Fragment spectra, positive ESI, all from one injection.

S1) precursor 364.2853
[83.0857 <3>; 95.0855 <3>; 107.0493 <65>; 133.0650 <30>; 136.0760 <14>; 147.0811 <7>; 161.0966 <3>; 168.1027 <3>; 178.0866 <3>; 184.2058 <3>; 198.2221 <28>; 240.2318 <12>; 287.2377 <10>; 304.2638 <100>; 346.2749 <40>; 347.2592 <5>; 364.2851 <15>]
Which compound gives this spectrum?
[M+H]+ of C22H37NO3; probably Vitroprocine E, CCCCCCCCCCCC(O)C(Cc1ccc(O)cc1)NC(C)=O or a near isomer. Likely class: Benzene and substituted derivatives. Retention time: 293 s.
Ranked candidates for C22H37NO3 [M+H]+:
80% Vitroprocine E, CCCCCCCCCCCC(O)C(Cc1ccc(O)cc1)NC(C)=O
20% something else
Peak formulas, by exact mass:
364.2851 precursor
347.2592 C22H35O3+
346.2749 C22H36NO2+
304.2638 C20H34NO+
287.2377 C20H31O+
240.2318 C15H30NO+
198.2221 C13H28N+
147.0811 C10H11O+
136.0760 C8H10NO+
133.0650 C9H9O+
107.0493 C7H7O+

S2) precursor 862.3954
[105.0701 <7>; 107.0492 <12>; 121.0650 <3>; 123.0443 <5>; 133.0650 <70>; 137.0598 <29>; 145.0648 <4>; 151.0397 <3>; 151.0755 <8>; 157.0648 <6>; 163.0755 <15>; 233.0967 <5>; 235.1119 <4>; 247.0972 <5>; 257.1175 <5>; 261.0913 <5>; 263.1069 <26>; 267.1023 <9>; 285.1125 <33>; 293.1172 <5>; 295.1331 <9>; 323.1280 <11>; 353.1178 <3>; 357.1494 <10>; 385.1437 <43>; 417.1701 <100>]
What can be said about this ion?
Low-mass fragments fit 123.0443 C7H7O2+, 107.0492 C7H7O+, 105.0701 C8H9+. No confident formula. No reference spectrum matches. Retention time: 281 s.

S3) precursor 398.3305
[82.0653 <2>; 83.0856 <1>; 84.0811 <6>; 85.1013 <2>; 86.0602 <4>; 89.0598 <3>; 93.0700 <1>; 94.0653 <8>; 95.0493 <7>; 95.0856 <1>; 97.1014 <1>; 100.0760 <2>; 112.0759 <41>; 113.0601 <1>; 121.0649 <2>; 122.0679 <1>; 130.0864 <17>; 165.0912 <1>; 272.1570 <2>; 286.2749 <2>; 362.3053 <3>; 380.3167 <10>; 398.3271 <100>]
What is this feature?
Low-mass fragments fit 130.0864 C6H12NO2+, 121.0649 C8H9O+, 112.0759 C6H10NO+, 95.0493 C6H7O+, 94.0653 C6H8N+, 89.0598 C4H9O2+, 86.0602 C4H8NO+, 84.0811 C5H10N+, 82.0653 C5H8N+. Possible markers: 84.0811 (lysine or pipecolate immonium). No confident formula. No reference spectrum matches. Retention time: 337 s.

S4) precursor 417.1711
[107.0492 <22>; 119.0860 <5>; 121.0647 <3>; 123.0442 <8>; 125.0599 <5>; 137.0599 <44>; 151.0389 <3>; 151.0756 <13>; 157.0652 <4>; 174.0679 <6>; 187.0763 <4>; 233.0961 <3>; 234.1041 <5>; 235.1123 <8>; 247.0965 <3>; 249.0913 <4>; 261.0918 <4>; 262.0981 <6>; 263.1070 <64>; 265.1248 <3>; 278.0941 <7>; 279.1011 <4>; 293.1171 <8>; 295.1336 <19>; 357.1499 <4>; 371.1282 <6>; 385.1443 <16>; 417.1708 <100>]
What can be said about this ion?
Best ion formula, uncertain: C26H25O5+. Retention time: 282 s.
Peak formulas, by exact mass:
417.1708 precursor
385.1443 C25H21O4+
371.1282 C24H19O4+
357.1499 C24H21O3+
295.1336 C19H19O3+
293.1171 C19H17O3+
279.1011 C18H15O3+
278.0941 C18H14O3+•
263.1070 C18H15O2+
261.0918 C18H13O2+
249.0913 C17H13O2+
247.0965 C14H15O4+
235.1123 C17H15O+
233.0961 C17H13O+
187.0763 C12H11O2+
157.0652 C11H9O+
151.0756 C9H11O2+
151.0389 C8H7O3+
137.0599 C8H9O2+
125.0599 C7H9O2+
123.0442 C7H7O2+
121.0647 C8H9O+
119.0860 C9H11+
107.0492 C7H7O+

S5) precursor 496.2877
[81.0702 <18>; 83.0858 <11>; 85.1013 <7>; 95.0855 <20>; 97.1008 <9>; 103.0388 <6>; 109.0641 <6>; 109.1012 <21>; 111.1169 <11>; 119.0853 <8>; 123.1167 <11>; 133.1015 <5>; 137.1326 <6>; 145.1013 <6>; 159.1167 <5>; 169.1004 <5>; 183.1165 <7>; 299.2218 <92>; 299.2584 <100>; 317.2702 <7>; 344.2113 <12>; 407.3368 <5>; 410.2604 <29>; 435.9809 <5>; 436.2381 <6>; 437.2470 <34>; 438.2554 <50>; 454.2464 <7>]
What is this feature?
Low-mass fragments fit 145.1013 C11H13+, 137.1326 C10H17+, 123.1167 C9H15+, 119.0853 C9H11+, 111.1169 C8H15+, 109.1012 C8H13+, 103.0388 C4H7O3+, 97.1008 C7H13+, 95.0855 C7H11+, 85.1013 C6H13+, 83.0858 C6H11+, 81.0702 C6H9+. No confident formula. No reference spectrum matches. Retention time: 289 s.

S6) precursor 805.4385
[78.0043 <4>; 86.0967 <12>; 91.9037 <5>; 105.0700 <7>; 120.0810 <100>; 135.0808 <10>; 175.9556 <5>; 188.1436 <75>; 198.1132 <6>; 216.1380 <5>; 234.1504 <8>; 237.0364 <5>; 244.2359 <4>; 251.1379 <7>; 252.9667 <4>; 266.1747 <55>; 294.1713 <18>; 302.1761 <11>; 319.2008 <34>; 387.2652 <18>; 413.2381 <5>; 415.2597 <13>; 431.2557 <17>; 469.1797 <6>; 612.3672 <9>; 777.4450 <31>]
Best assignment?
Losses from the precursor: CO to 777.4450. Low-mass fragments fit 135.0808 C9H11O+, 120.0810 C8H10N+, 105.0700 C8H9+, 86.0967 C5H12N+. Possible markers: 120.0810 (phenylalanine immonium). No confident formula. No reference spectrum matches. Retention time: 313 s.

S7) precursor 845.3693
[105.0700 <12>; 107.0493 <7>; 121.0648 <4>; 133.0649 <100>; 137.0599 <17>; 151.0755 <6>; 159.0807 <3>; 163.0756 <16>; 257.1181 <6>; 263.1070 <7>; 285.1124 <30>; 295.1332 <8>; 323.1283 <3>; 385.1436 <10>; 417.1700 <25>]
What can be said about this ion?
Low-mass fragments fit 107.0493 C7H7O+, 105.0700 C8H9+. No confident formula. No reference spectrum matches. Retention time: 282 s.

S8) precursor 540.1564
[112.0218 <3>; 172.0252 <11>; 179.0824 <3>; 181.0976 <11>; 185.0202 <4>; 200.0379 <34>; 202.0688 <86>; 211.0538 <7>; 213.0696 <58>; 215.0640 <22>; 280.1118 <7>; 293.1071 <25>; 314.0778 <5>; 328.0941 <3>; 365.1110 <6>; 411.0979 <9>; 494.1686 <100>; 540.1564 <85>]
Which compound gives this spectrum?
[M+H]+ of C26H29N5O2S3, probably Thiangazole, CNC(=O)c1nc(C2(C)CSC(C3(C)CSC(C4(C)CSC(C=Cc5ccccc5)=N4)=N3)=N2)oc1C. Retention time: 305 s.
Ranked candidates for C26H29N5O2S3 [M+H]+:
71% Thiangazole, CNC(=O)c1nc(C2(C)CSC(C3(C)CSC(C4(C)CSC(C=Cc5ccccc5)=N4)=N3)=N2)oc1C
29% something else
Peak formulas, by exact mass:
540.1564 precursor
494.1686 C25H28N5O2S2+
202.0688 C12H12NS+ (*C1(C)CSC(C=Cc2ccccc2)=N1)
181.0976 C9H13N2O2+

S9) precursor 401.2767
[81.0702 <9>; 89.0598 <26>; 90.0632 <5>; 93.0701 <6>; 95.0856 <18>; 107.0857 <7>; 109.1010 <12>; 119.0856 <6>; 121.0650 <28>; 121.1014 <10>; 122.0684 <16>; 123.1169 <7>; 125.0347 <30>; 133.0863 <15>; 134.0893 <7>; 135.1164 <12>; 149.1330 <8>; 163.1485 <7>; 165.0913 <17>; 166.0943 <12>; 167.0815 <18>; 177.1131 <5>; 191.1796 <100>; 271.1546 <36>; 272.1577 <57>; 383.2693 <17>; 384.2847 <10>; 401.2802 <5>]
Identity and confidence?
Low-mass fragments fit 163.1485 C12H19+, 149.1330 C11H17+, 135.1164 C10H15+, 133.0863 C6H13O3+, 125.0347 C5H5N2O2+, 123.1169 C9H15+, 121.1014 C9H13+, 121.0650 C8H9O+, 119.0856 C9H11+, 109.1010 C8H13+, 107.0857 C8H11+, 95.0856 C7H11+, 93.0701 C7H9+, 89.0598 C4H9O2+, 81.0702 C6H9+. Possible markers: 89.0598 (polyethylene glycol unit). No confident formula. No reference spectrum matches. Retention time: 308 s.

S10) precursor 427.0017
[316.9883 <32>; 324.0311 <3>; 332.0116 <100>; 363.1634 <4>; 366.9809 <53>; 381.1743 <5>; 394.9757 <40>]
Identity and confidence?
Losses from the precursor: CH4O to 394.9757, C2H4O2 to 366.9809. No confident formula. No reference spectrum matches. Retention time: 274 s.

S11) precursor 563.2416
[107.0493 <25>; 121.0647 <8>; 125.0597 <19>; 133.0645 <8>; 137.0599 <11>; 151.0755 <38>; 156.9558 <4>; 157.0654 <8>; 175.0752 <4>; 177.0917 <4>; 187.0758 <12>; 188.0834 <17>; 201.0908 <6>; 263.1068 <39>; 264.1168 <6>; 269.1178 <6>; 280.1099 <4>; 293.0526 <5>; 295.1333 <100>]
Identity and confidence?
Low-mass fragments fit 107.0493 C7H7O+. Tentative formulas, best first: C19H39N4O15+, score 0.10; C36H35O6+, score 0.08. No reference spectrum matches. Retention time: 298 s.

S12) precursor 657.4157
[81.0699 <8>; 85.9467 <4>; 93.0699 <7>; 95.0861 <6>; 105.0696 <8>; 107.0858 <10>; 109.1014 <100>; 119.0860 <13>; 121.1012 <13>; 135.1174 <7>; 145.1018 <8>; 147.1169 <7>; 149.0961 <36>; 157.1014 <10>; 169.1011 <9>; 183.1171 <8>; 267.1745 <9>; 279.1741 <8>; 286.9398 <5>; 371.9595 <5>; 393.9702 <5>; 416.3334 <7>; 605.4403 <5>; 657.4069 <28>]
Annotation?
Best ion formula, uncertain: C42H57O6+. Retention time: 337 s.
Ranked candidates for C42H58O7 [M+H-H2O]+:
24% CC(=O)OC1CC(C)(C)C(=C=CC(=CC=CC(C)=CC=CC=C(C)C=CC=C(C)C(=O)CC23OC2(C)CC(O)CC3(C)C)CO)C(C)(O)C1
76% something else
Peak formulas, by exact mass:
279.1741 C20H23O+
267.1745 C19H23O+
183.1171 C14H15+
169.1011 C13H13+
157.1014 C12H13+
149.0961 C10H13O+
147.1169 C11H15+
145.1018 C11H13+
135.1174 C10H15+
121.1012 C9H13+
119.0860 C9H11+
109.1014 C8H13+
107.0858 C8H11+
105.0696 C8H9+
95.0861 C7H11+
93.0699 C7H9+
81.0699 C6H9+

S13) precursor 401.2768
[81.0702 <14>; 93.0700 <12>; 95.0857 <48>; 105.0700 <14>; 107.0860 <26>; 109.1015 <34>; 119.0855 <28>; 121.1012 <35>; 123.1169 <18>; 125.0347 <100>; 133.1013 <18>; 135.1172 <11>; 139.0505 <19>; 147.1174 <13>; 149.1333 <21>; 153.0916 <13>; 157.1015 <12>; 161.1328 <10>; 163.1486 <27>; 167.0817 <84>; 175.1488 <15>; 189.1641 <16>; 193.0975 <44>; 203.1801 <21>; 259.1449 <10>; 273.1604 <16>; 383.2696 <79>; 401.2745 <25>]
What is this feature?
Low-mass fragments fit 167.0817 C8H11N2O2+, 163.1486 C12H19+, 161.1328 C12H17+, 157.1015 C12H13+, 153.0916 C9H13O2+, 149.1333 C11H17+, 147.1174 C11H15+, 139.0505 C6H7N2O2+, 135.1172 C10H15+, 133.1013 C10H13+, 125.0347 C5H5N2O2+, 123.1169 C9H15+, 121.1012 C9H13+, 119.0855 C9H11+, 109.1015 C8H13+, 107.0860 C8H11+, 105.0700 C8H9+, 95.0857 C7H11+, 93.0700 C7H9+, 81.0702 C6H9+. No confident formula. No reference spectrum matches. Retention time: 284 s.

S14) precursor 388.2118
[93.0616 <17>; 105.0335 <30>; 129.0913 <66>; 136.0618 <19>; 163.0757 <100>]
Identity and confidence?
Best ion formula, uncertain: C22H30NO5+. Retention time: 314 s.
Peak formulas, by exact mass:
163.0757 C10H11O2+
129.0913 C7H13O2+
105.0335 C7H5O+

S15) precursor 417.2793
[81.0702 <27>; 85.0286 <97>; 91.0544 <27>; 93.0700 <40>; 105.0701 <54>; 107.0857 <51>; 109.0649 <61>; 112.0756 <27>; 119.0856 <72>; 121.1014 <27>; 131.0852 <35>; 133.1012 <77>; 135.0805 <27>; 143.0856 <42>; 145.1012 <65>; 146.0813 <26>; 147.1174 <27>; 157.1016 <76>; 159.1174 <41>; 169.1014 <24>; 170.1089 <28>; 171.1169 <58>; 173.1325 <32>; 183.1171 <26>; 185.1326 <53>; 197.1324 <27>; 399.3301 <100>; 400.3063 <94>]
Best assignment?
Best ion formula, uncertain: C29H37O2+. Another ion of the same compound would help confirm this. Retention time: 333 s.
Peak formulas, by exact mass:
197.1324 C15H17+
185.1326 C14H17+
183.1171 C14H15+
173.1325 C13H17+
171.1169 C13H15+
170.1089 C13H14+•
169.1014 C13H13+
159.1174 C12H15+
157.1016 C12H13+
147.1174 C11H15+
145.1012 C11H13+
143.0856 C11H11+
135.0805 C9H11O+
133.1012 C10H13+
131.0852 C10H11+
121.1014 C9H13+
119.0856 C9H11+
109.0649 C7H9O+
107.0857 C8H11+
105.0701 C8H9+
93.0700 C7H9+
91.0544 C7H7+
85.0286 C4H5O2+
81.0702 C6H9+

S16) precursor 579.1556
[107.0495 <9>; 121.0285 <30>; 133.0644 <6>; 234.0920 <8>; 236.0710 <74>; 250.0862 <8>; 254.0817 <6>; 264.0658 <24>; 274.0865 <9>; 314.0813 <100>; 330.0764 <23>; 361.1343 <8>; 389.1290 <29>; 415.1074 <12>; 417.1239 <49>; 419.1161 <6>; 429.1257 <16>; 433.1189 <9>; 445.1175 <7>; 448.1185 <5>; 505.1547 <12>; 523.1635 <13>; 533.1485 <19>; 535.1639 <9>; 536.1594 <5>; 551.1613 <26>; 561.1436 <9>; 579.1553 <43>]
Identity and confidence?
C36H23N2O6+; most likely C36H22N2O6 as [M+H]+. No structure assigned. Retention time: 274 s.
Peak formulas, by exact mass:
579.1553 precursor
561.1436 C36H21N2O5+
551.1613 C35H23N2O5+
535.1639 C35H23N2O4+
533.1485 C35H21N2O4+
523.1635 C34H23N2O4+
505.1547 C34H21N2O3+
448.1185 C28H18NO5+
445.1175 C28H17N2O4+
433.1189 C27H17N2O4+
429.1257 C28H17N2O3+
417.1239 C27H17N2O3+
415.1074 C27H15N2O3+
389.1290 C26H17N2O2+
361.1343 C25H17N2O+
330.0764 C20H12NO4+
314.0813 C20H12NO3+
274.0865 C18H12NO2+
264.0658 C16H10NO3+
254.0817 C15H12NO3+
250.0862 C16H12NO2+
236.0710 C15H10NO2+
234.0920 C16H12NO+
133.0644 C9H9O+
121.0285 C7H5O2+
107.0495 C7H7O+

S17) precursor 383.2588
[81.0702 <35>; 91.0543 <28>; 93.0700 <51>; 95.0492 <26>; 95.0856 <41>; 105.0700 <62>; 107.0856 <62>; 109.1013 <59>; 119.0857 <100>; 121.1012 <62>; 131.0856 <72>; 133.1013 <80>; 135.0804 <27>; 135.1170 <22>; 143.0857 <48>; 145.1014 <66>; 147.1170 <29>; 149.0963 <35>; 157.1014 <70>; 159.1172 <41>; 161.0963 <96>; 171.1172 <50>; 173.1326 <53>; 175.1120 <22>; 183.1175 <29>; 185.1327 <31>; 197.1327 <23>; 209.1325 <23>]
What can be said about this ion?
Composition C25H35O3+; not identified further. This scan alone may not settle the call. Retention time: 318 s.
Peak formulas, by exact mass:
209.1325 C16H17+
197.1327 C15H17+
185.1327 C14H17+
183.1175 C14H15+
175.1120 C12H15O+
173.1326 C13H17+
171.1172 C13H15+
161.0963 C11H13O+
159.1172 C12H15+
157.1014 C12H13+
149.0963 C10H13O+
147.1170 C11H15+
145.1014 C11H13+
143.0857 C11H11+
135.1170 C10H15+
135.0804 C9H11O+
133.1013 C10H13+
131.0856 C10H11+
121.1012 C9H13+
119.0857 C9H11+
109.1013 C8H13+
107.0856 C8H11+
105.0700 C8H9+
95.0856 C7H11+
95.0492 C6H7O+
93.0700 C7H9+
91.0543 C7H7+
81.0702 C6H9+

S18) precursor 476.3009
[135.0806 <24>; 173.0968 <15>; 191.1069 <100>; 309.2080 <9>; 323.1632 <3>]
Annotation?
[M+NH4]+ of C27H38O6, probably CCCCOCCOCC(O)COc1ccc(C(C)(C)c2ccc(OCC3CO3)cc2)cc1. Retention time: 312 s.
Ranked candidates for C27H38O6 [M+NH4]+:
77% CCCCOCCOCC(O)COc1ccc(C(C)(C)c2ccc(OCC3CO3)cc2)cc1
23% something else
Peak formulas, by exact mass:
309.2080 C18H29O4+ (*C(C)(C)c1ccc(OCC(O)COCCOCCCC)cc1)
191.1069 C12H15O2+ (*C(C)(C)c1ccc(OCC2CO2)cc1)
173.0968 C12H13O+
135.0806 C9H11O+

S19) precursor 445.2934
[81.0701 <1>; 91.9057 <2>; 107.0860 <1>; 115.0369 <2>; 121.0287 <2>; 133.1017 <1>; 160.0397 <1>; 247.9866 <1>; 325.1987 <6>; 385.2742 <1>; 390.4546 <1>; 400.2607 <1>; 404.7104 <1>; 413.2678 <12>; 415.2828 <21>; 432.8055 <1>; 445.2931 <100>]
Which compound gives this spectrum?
Best ion formula, uncertain: C25H42NaO5+. Retention time: 293 s.
Peak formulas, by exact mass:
445.2931 precursor
415.2828 C24H40NaO4+
413.2678 C24H38NaO4+
385.2742 C25H37O3+
325.1987 C16H30NaO5+
133.1017 C10H13+
121.0287 C7H5O2+
115.0369 C3H8NaO3+
107.0860 C8H11+
81.0701 C6H9+

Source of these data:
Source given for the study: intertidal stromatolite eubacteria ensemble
Instrument: Q Exactive
Preparation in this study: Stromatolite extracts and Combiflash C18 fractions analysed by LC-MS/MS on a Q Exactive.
This injection: setting: intertidal pool
Study: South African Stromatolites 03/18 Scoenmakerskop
